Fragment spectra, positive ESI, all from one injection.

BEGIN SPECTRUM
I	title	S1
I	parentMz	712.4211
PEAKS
155.0820: 12 C7H11N2O2+
215.1408: 17
221.1282: 13 C12H17N2O2+
249.1289: 9 C18H17O+
284.1228: 73
397.2091: 34
450.1978: 10
486.2539: 100 C16H36N7O10+
487.2580: 17
712.4238: 8 C33H58N7O10+ (precursor)
END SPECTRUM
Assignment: Ion C33H58N7O10+, likely [M+H]+ of C33H57N7O10; structure open. This scan alone may not settle the call. Estimated probability 0.84. RT = 221 s

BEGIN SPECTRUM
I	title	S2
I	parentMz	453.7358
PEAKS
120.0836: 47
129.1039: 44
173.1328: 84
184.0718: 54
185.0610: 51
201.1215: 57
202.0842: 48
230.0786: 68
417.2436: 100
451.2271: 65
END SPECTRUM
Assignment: Fragments with one fitting formula: 173.1328 C13H17+. RT = 223 s

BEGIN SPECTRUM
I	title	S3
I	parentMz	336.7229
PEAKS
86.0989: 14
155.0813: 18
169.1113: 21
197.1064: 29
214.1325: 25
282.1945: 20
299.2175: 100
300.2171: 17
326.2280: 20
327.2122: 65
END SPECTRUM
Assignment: Unassigned. RT = 229 s

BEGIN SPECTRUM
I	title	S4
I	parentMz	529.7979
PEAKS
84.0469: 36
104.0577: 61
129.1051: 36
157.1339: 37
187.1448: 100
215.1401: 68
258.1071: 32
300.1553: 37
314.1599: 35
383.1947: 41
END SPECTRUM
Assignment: Fragments with one fitting formula: 157.1339 C8H17N2O+. RT = 229 s

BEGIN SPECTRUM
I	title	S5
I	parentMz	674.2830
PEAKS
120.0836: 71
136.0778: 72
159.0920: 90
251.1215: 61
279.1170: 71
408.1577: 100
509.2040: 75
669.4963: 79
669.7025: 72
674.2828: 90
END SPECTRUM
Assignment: Fragments with one fitting formula: 159.0920 C10H11N2+. Commonly read as 159.0920 (tryptophan immonium), though other structures fit. RT = 235 s

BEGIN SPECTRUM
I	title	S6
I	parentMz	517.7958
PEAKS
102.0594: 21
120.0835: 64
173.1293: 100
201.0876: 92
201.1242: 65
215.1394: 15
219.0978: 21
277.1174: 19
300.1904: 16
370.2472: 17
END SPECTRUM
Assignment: Fragments with one fitting formula: 173.1293 C8H17N2O2+. RT = 236 s

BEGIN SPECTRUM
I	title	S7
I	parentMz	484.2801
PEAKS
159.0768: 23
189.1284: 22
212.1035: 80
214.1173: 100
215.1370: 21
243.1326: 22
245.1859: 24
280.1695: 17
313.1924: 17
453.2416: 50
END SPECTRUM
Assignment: Mass differences fit CH5N to 453.2416. Fragments with one fitting formula: 159.0768 C6H11N2O3+. RT = 236 s

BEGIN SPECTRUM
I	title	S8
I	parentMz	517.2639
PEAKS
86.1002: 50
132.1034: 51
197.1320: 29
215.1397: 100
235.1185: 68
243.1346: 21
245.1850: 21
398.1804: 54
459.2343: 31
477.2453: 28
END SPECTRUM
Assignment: No annotation. RT = 242 s

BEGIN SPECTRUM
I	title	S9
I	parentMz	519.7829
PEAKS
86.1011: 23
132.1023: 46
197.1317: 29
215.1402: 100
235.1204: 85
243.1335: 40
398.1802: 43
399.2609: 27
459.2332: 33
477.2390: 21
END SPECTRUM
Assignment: Fragments with one fitting formula: 132.1023 C6H14NO2+. RT = 243 s

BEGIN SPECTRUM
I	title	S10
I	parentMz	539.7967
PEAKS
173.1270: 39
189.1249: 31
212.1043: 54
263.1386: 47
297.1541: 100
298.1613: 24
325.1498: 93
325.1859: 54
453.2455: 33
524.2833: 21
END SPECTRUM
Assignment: Unassigned. RT = 244 s

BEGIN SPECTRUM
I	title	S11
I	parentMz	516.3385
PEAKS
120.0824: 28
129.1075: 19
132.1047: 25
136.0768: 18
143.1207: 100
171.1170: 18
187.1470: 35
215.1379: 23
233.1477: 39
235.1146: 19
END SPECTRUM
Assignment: Ion formula probably C24H46N5O7+. This scan alone may not settle the call. Some main peaks are unassigned, so the spectrum may be mixed. RT = 244 s

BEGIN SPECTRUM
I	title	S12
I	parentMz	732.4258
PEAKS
120.0819: 28 C8H10N+
171.1141: 13 C8H15N2O2+
185.0944: 13 C11H11N3+•
280.1654: 12
298.1750: 33
314.1474: 11 C12H20N5O5+
397.2472: 11
415.2560: 100 C19H35N4O6+
416.2538: 24
562.3240: 20 C28H44N5O7+ loss of C8H14N2O2
END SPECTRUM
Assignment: Ion C36H58N7O9+, likely [M+H]+ of C36H57N7O9; structure open. Estimated probability 0.90. RT = 248 s

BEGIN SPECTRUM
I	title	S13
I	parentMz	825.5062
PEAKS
227.1784: 18
284.1278: 21
397.2055: 14 C13H29N6O8+
486.2533: 100 C16H36N7O10+
487.2568: 27
488.2713: 8
599.3346: 25
623.3887: 8
736.4518: 7 C37H62N5O10+ loss of C2H7N3O
825.5057: 40 C39H69N8O11+ (precursor)
END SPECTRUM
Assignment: Ion formula probably C39H69N8O11+. Estimated probability 0.76. RT = 250 s

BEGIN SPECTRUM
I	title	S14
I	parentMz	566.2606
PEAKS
120.0799: 8
127.0896: 7
144.0844: 13
159.0927: 100 C10H11N2+
160.0996: 8
170.0614: 14 C11H8NO+
187.1093: 32
270.1109: 10
335.1374: 49
336.1391: 17
END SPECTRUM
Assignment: Ion C29H36N5O7+, likely [M+H]+ of C29H35N5O7; structure open. This scan alone may not settle the call. Estimated probability 0.73. RT = 254 s

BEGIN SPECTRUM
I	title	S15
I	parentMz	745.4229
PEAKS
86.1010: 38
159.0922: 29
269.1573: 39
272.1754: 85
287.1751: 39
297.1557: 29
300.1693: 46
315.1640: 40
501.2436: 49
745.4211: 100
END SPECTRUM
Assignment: Fragments with one fitting formula: 159.0922 C10H11N2+. Commonly read as 159.0922 (tryptophan immonium), though other structures fit. RT = 256 s

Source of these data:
Source: Homo sapiens
Mass spectrometer: maXis
Study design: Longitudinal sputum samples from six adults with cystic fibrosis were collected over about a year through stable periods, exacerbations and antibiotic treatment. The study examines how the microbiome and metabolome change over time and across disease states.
Clinical group: cystic fibrosis
Method: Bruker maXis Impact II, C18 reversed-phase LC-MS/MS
Material: sputum
Extract: ethyl acetate and methanol
Title: Longitudinal CF Sputum Samples
Keywords: Cystic Fibrosis
